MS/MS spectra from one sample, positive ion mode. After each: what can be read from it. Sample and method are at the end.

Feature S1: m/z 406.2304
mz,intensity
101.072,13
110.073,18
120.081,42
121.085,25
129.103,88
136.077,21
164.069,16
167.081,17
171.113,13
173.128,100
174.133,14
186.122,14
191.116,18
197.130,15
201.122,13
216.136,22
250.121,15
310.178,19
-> By mass alone: 121.085 C5H13O3+, 101.072 C4H9N2O+. Retention time: 3.1 min.

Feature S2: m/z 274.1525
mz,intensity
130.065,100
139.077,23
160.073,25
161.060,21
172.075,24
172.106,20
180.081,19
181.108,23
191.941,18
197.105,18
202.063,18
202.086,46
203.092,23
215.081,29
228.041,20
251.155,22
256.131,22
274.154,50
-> Mass differences fit C3H9N to 215.081. Retention time: 3.2 min.

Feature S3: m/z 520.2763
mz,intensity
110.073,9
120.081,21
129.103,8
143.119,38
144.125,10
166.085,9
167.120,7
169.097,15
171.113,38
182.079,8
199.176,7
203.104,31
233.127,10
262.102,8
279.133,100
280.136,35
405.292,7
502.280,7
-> Assigned ions: 203.104 C8H15N2O4+, 171.113 C8H15N2O2+, 143.119 C7H15N2O+. Best ion formula, uncertain: C25H38N5O7+. Retention time: 3.5 min.

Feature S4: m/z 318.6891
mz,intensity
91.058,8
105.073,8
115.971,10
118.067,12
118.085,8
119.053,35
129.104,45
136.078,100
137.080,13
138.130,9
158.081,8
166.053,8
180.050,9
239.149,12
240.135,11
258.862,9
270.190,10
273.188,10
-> By mass alone: 118.085 C5H12NO2+. Retention time: 1.5 min.

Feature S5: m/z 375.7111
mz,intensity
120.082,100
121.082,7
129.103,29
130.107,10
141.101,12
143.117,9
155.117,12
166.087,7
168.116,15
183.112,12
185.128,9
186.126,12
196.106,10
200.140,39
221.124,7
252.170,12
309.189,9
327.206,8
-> By mass alone: 120.082 C8H10N+. Often a marker: 120.082 (phenylalanine immonium); isomers are possible. Retention time: 3.0 min.

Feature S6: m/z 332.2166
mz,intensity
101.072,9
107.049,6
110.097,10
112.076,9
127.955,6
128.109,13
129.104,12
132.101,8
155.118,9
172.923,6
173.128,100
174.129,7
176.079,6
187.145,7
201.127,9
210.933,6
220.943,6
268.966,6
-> C15H30N3O5+; most likely C15H29N3O5 as [M+H]+. No structure assigned. A better scan would help confirm this. Retention time: 2.3 min.

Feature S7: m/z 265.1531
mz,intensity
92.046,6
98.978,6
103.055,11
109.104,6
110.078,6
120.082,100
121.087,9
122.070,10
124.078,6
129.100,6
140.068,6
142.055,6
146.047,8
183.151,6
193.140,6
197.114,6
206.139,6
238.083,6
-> Fragment formulas: 124.078 C7H10NO+, 120.082 C8H10N+, 103.055 C8H7+. Best ion formula, uncertain: C14H21N2O3+. Likely class: Carboxylic acids and derivatives. Retention time: 1.5 min.

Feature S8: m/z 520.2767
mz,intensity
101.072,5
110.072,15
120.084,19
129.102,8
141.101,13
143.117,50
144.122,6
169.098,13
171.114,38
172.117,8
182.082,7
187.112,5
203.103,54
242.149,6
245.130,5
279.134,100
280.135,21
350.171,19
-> C25H38N5O7+; most likely C25H37N5O7 as [M+H]+. No structure assigned. Retention time: 3.5 min.

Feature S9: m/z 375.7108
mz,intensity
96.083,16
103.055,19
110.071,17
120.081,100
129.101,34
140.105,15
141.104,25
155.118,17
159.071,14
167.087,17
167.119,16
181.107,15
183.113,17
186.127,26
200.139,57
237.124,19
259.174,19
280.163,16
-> By mass alone: 141.104 C7H13N2O+, 96.083 C6H10N+. Retention time: 3.1 min.

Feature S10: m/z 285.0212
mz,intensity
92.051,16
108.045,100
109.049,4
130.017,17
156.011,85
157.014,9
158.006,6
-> Peaks explained: 156.011 C6H6NO2S+, 108.045 C6H6NO+. Likely Sulfachloropyridazine, Nc1ccc(S(=O)(=O)Nc2ccc(Cl)nn2)cc1 (C10H9ClN4O2S, [M+H]+). Likely class: Benzene and substituted derivatives. Retention time: 3.6 min.
Structure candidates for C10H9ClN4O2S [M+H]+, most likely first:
- Sulfachloropyridazine, Nc1ccc(S(=O)(=O)Nc2ccc(Cl)nn2)cc1 (0.90)
- Sulfaclozine, Nc1ccc(S(=O)(=O)Nc2cncc(Cl)n2)cc1 (0.04)
- not listed (0.06)

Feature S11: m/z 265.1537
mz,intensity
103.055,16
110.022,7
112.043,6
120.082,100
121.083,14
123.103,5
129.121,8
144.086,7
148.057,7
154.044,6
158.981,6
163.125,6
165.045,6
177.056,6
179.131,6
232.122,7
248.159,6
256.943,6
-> Peaks explained: 177.056 C10H9O3+, 163.125 C10H15N2+, 120.082 C8H10N+, 103.055 C8H7+. Best ion formula, uncertain: C14H21N2O3+. Likely class: Carboxylic acids and derivatives. Retention time: 1.4 min.
Structure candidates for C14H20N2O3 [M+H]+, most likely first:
- 2-(butylcarbamoylamino)-3-phenylpropanoic acid, CCCCNC(=O)NC(Cc1ccccc1)C(=O)O (0.10)
- not listed (0.90)

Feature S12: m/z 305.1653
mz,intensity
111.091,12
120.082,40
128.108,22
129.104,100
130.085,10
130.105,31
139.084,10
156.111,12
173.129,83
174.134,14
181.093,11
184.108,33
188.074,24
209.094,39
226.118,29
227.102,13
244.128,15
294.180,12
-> By mass alone: 120.082 C8H10N+. Often a marker: 120.082 (phenylalanine immonium); isomers are possible. Retention time: 3.1 min.

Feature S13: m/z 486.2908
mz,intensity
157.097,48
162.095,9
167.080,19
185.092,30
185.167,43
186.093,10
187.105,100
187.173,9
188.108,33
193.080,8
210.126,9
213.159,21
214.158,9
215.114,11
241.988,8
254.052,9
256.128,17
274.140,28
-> Best ion formula, uncertain: C22H40N5O7+. A better scan would help confirm this. Retention time: 2.3 min.
Structure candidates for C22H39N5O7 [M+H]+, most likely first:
- CC(C)CC(NC(=O)C(N)C(C)C)C(=O)NC(CO)C(=O)N1CCCC1C(=O)NC(C)C(=O)O (0.19)
- CCC(C)C(NC(=O)C(N)C(C)C)C(=O)NC(CO)C(=O)N1CCCC1C(=O)NC(C)C(=O)O (in silico) (0.03)
- not listed (0.78)

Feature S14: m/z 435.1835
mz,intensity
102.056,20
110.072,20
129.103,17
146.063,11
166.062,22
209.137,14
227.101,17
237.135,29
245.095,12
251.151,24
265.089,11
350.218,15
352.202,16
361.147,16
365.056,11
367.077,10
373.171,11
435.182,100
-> By mass alone: 102.056 C4H8NO2+. Retention time: 3.0 min.

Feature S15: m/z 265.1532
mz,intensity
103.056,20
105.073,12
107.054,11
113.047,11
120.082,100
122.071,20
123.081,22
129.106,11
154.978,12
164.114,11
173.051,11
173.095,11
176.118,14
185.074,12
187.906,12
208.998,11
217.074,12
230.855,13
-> Best ion formula, uncertain: C14H21N2O3+. A better scan would help confirm this. Retention time: 1.8 min.

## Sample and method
Source: Homo sapiens
Mass spectrometer: maXis
Study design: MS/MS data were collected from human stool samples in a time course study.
Material: stool
Method: maXis instrument, MS/MS
Title: Human Stool Study from Human Stool
MassIVE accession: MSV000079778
